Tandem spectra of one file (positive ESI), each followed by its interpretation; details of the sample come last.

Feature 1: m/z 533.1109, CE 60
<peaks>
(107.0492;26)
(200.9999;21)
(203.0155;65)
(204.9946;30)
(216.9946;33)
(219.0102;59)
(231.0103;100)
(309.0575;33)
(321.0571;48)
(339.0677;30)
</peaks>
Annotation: By mass alone: 107.0492 C7H7O+. No formula scored well. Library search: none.

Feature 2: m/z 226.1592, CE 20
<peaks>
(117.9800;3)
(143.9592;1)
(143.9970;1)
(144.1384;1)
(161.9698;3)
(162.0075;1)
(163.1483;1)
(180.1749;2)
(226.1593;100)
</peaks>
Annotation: No formula scored well. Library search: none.

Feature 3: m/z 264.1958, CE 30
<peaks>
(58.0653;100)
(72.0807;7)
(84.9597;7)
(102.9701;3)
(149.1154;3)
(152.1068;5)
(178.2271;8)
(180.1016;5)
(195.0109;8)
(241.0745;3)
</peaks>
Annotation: Fragments: 180.1016 C10H14NO2+, 152.1068 C9H14NO+, 72.0807 C4H10N+, 58.0653 C3H8N+. Tentatively Tramadol, COc1cccc(C2(O)CCCCC2CN(C)C)c1 or a related isomer (C16H25NO2, [M+H]+).
Candidates for C16H25NO2 [M+H]+, with the chance of each: Tramadol, COc1cccc(C2(O)CCCCC2CN(C)C)c1 0.35; Desvenlafaxine, CN(C)CC(c1ccc(O)cc1)C1(O)CCCCC1 0.10; CC1CCCC(CN(C)C)C1(O)c1cccc(O)c1 0.07; 3-[2-[(dimethylamino)methyl]-1-methoxycyclohexyl]phenol, COC1(c2cccc(O)c2)CCCCC1CN(C)C 0.03; CC1CCC(CN(C)C)C(O)(c2cccc(O)c2)C1 0.03; other 0.42

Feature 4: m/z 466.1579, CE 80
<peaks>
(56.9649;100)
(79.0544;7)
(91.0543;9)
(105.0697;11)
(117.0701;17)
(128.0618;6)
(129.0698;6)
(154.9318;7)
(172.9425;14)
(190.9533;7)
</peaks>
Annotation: By mass alone: 117.0701 C9H9+, 105.0697 C8H9+, 91.0543 C7H7+. No formula scored well. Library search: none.

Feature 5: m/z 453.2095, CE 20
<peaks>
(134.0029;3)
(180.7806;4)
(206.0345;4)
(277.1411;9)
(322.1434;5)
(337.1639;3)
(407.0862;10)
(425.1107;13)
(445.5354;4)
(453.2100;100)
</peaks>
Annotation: Best ion formula, uncertain: C18H38KO10+. This ion alone may not settle the call.

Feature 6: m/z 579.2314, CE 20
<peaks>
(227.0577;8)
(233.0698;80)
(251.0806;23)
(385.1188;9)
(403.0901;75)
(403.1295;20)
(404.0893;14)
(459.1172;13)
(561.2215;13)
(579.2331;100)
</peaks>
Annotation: Losses from the precursor: H2O to 561.2215. No formula scored well. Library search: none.

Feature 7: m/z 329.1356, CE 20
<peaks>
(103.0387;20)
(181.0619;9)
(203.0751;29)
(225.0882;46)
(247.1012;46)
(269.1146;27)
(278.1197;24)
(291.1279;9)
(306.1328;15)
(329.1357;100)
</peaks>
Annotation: Losses from the precursor: C2H4O2 to 269.1146. By mass alone: 103.0387 C4H7O3+. No formula scored well. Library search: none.

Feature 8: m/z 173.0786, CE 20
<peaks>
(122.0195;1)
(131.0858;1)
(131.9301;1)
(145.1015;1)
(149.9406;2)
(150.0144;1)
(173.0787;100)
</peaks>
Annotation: Best ion formula, uncertain: C6H14NaO4+. This spectrum alone may not be enough to confirm it.

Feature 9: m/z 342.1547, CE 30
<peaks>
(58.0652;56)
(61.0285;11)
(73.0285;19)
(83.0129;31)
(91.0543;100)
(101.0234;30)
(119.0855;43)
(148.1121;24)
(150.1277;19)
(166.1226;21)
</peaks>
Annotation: Losses from the precursor: C6H8O6 to 166.1226. Ranked ion formulas (unconfirmed): C16H24NO7+, score 0.81. If C16H24NO7+: assigned ions: 119.0855 C9H11+, 91.0543 C7H7+. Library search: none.

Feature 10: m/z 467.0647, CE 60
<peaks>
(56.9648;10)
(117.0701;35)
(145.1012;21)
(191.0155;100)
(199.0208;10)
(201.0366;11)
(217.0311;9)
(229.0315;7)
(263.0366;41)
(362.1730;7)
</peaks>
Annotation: By mass alone: 145.1012 C11H13+, 117.0701 C9H9+. No formula scored well. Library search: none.

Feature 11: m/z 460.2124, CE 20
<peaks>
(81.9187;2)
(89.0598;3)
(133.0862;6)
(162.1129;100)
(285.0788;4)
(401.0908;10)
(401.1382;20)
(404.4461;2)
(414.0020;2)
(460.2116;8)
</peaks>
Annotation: Losses from the precursor: C3H9N to 401.1382. Ranked ion formulas (unconfirmed): C28H30NO5+, score 0.65. The first would be C28H29NO5 as [M+H]+. If C28H30NO5+: fragments: 401.1382 C25H21O5+, 162.1129 C7H16NO3+. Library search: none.

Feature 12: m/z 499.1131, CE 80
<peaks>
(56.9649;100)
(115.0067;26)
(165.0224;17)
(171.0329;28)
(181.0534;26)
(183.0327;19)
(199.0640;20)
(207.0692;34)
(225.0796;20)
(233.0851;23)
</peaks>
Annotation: No formula scored well. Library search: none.

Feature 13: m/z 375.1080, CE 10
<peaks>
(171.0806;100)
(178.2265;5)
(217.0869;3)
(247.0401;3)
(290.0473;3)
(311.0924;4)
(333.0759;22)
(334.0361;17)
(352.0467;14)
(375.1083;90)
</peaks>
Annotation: Best ion formula, uncertain: C19H19O8+.

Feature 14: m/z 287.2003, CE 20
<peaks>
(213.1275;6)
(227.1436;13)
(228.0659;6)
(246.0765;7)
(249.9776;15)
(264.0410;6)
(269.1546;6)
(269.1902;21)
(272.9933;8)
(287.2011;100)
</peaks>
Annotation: Losses from the precursor: H2O to 269.1902. No formula scored well. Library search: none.

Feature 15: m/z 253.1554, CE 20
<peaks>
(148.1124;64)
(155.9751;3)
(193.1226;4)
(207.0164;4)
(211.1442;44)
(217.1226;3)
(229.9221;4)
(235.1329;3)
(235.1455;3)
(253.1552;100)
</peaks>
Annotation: Losses from the precursor: C2H2O to 211.1442. Main product ions: 211.1442 C11H19N2O2+, 148.1124 C10H14N+. Best ion formula, uncertain: C13H21N2O3+. Likely class: Carboxylic acids and derivatives.

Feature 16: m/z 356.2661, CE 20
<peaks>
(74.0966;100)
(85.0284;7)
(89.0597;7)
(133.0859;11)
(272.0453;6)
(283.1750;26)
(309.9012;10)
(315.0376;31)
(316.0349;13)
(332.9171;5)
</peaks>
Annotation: By mass alone: 133.0859 C6H13O3+, 89.0597 C4H9O2+, 74.0966 C4H12N+. No formula scored well. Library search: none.

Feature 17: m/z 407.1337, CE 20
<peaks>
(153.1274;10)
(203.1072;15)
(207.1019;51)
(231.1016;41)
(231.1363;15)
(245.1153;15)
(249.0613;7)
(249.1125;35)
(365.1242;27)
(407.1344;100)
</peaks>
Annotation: Losses from the precursor: C2H2O to 365.1242, C6H8O6 to 231.1016. Ion formula C20H23O9+; adduct and structure open. A better scan would help confirm this.

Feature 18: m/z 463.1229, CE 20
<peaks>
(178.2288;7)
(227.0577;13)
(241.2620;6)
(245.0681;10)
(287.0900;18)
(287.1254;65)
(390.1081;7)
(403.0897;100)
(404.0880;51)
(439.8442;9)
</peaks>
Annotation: Losses from the precursor: C6H8O6 to 287.0900. Best ion formula, uncertain: C20H24NaO11+. This ion alone may not settle the call. Some main peaks are unassigned, so the spectrum may be mixed.

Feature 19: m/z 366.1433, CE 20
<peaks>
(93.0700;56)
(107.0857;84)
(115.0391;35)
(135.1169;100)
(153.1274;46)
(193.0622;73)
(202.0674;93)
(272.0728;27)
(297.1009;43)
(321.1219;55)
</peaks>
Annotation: Losses from the precursor: CH3NO to 321.1219. By mass alone: 135.1169 C10H15+, 107.0857 C8H11+, 93.0700 C7H9+. No formula scored well. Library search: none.

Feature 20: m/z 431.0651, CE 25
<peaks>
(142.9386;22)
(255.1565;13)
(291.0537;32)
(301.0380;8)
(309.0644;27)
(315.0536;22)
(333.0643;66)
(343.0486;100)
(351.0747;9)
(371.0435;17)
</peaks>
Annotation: Losses from the precursor: C2H4O2 to 371.0435. Ranked ion formulas (unconfirmed): C17H19O11S+, score 0.08. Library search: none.

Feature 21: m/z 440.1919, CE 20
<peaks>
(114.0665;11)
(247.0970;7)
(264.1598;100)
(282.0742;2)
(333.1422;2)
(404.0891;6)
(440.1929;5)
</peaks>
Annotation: Losses from the precursor: C6H8O6 to 264.1598. Best ion formula, uncertain: C21H30NO9+. A better scan would help confirm this.

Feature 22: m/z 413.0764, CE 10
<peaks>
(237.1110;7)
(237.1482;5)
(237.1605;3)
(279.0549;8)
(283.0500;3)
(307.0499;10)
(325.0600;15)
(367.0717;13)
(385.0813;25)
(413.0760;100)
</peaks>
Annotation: Losses from the precursor: CO to 385.0813, CH2O2 to 367.0717. Ranked ion formulas (unconfirmed): C15H17N4O8S+, score 0.65. The first would be C15H16N4O8S as [M+H]+. If C15H17N4O8S+: assigned ions: 385.0813 C14H17N4O7S+, 367.0717 C14H15N4O6S+, 325.0600 C12H13N4O5S+, 307.0499 C12H11N4O4S+. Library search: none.

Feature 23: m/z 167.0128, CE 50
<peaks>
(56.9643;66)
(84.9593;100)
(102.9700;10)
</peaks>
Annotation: Reads as calcium adduct ion (CaC5H7N2O2+).

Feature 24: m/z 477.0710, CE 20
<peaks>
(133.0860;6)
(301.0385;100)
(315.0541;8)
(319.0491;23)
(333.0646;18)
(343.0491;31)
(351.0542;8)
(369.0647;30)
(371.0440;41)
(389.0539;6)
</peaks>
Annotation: Losses from the precursor: C6H8O6 to 301.0385. By mass alone: 133.0860 C6H13O3+. No formula scored well. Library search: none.

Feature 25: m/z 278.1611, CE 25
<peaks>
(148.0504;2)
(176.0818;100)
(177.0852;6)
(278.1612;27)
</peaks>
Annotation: No formula scored well. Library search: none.

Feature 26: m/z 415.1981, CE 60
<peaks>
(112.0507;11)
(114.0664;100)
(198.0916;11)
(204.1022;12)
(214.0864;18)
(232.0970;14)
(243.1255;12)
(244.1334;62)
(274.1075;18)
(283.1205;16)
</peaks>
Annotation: Fragments: 244.1334 C15H18NO2+, 114.0664 C4H8N3O+. Ion C21H27N4O5+, likely [M+H]+ of C21H26N4O5; structure open.

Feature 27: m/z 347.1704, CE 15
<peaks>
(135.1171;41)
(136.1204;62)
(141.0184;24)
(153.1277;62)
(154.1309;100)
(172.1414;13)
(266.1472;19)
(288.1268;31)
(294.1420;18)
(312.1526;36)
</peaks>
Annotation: Main product ions: 153.1277 C10H17O+, 141.0184 C6H5O4+, 135.1171 C10H15+. Best ion formula, uncertain: C16H27O8+. Some main peaks are unassigned, so the spectrum may be mixed.

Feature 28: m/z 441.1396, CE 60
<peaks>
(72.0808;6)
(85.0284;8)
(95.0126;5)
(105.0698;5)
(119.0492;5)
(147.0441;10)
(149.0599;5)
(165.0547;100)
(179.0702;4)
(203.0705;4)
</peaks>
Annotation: Assigned ions: 165.0547 C9H9O3+, 147.0441 C9H7O2+, 85.0284 C4H5O2+. Best ion formula, uncertain: C20H25O11+.

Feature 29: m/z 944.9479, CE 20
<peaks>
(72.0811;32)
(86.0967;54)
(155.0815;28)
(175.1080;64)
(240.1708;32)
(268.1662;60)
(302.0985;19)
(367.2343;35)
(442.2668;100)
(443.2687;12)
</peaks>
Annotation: By mass alone: 155.0815 C7H11N2O2+, 86.0967 C5H12N+, 72.0811 C4H10N+. Often a marker: 86.0967 (leucine or isoleucine immonium); isomers are possible. No formula scored well. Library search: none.

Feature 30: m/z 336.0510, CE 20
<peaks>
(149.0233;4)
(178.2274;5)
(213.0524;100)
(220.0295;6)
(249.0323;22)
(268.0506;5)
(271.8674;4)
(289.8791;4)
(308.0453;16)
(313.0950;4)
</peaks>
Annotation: Ranked ion formulas (unconfirmed): C10H16N3O6P2+, score 0.11. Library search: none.

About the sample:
Organism listed for the study: Homo sapiens
Data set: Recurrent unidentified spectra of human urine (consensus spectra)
